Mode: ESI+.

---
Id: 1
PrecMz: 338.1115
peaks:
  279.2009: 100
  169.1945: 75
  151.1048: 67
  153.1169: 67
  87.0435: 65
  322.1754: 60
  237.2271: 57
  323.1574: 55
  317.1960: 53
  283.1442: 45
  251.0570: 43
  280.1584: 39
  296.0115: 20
No formula scored well. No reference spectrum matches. Retention 3.3 min.

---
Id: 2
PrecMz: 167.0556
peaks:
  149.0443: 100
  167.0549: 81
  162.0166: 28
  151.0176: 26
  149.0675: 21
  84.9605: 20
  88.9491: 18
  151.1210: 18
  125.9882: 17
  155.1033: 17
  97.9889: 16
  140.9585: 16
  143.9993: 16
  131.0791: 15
Mass differences fit H2O to 149.0443, HCl to 131.0791. Ranked ion formulas (unconfirmed): C6H7N4O2+ (score 0.21, explains 14%). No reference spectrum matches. Retention 3.2 min.

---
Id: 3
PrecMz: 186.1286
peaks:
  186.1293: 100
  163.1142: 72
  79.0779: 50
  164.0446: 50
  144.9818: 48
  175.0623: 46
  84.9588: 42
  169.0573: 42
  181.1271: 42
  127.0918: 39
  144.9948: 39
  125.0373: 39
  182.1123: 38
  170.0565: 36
No formula scored well. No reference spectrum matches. Retention 3.2 min.

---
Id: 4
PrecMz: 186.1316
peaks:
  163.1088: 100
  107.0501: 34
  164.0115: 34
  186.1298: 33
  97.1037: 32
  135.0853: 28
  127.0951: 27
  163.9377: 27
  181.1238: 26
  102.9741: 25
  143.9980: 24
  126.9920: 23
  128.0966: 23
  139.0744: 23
No formula scored well. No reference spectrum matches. Retention 3.2 min.

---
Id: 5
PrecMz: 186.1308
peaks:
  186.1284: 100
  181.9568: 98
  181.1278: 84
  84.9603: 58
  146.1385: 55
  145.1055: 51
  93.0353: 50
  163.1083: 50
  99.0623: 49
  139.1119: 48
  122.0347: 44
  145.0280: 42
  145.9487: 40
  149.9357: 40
No formula scored well. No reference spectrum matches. Retention 2.9 min.

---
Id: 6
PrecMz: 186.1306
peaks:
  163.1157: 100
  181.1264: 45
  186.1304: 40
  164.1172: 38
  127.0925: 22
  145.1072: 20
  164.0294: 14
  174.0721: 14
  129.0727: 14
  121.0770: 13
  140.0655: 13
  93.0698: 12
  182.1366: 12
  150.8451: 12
No formula scored well. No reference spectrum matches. Retention 3.7 min.

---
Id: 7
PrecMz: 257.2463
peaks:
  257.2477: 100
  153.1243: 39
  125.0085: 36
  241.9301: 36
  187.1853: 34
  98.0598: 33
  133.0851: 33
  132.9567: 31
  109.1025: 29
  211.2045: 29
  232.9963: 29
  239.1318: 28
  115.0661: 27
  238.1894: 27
Tentative composition C16H33O2+. Some main peaks are unassigned, so the spectrum may be mixed. Retention 2.4 min.

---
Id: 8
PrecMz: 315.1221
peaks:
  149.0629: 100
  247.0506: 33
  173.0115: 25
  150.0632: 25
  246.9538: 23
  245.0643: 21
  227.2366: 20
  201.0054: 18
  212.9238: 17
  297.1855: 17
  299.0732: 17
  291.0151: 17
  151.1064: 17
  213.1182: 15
Tentative composition C18H19O5+. A better scan would help confirm this. Some main peaks are unassigned, so the spectrum may be mixed. Retention 2.9 min.

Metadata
MS platform: maXis
Sample metadata: method: C18 reverse phase, ESI positive, maXis Impact HD; run type: blank
Dataset: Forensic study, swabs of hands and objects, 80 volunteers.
